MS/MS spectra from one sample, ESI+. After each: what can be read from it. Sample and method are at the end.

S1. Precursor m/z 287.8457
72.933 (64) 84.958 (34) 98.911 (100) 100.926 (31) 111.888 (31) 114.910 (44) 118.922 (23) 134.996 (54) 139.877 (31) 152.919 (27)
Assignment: Likely inorganic or metal-containing ion. Eluted at 542 s.

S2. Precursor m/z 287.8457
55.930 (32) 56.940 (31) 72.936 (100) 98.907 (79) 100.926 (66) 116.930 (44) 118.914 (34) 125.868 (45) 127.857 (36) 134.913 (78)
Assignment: Likely inorganic or metal-containing ion. Eluted at 543 s.

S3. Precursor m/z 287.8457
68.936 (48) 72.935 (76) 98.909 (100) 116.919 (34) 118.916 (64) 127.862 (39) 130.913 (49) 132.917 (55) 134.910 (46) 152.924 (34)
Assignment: Likely inorganic or metal-containing ion. Eluted at 543 s.

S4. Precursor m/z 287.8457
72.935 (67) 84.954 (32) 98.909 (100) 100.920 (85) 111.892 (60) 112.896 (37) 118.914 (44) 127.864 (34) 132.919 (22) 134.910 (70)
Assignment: Likely inorganic or metal-containing ion. Eluted at 545 s.

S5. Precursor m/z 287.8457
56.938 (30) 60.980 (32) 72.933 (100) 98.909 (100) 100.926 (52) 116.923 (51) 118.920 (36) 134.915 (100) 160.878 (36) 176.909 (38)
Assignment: Likely inorganic or metal-containing ion. Eluted at 546 s.

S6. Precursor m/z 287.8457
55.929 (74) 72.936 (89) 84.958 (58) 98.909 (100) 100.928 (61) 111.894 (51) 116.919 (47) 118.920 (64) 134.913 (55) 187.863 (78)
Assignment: Likely inorganic or metal-containing ion. Eluted at 546 s.

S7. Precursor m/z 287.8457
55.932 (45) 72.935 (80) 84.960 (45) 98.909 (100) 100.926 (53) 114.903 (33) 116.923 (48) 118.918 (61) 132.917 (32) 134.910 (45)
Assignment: Likely inorganic or metal-containing ion. Eluted at 547 s.

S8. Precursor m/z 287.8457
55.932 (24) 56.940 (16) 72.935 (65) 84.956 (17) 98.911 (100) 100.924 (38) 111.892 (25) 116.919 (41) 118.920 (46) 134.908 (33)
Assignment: Likely inorganic or metal-containing ion. Eluted at 547 s.

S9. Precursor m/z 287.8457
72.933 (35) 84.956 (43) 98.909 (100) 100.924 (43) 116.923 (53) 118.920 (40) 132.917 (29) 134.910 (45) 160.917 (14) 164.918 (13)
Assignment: Likely inorganic or metal-containing ion. Eluted at 549 s.

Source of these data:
Organism or sample type: Gambierdiscus carpenteri
Preparation in this study: Dinoflagellate cell extracts analysed by UPLC-HRMS/MS (ACQUITY UPLC H-Class) in data-dependent acquisition mode; molecular networking in GNPS.
Material: dinoflagellate cell extract
Method: DDA UPLC-HRMS/MS
Strain: Gam1BOL080513
Title: Global mass spectrometric analysis reveals chemical diversity of secondary metabolites and 44-methylgambierone production in Philippine Gambierdiscus strains
Keywords: maitotoxin, marine toxins, ciguatoxin, ciguatera poisoning, dinoflagellates, secondary metabolites
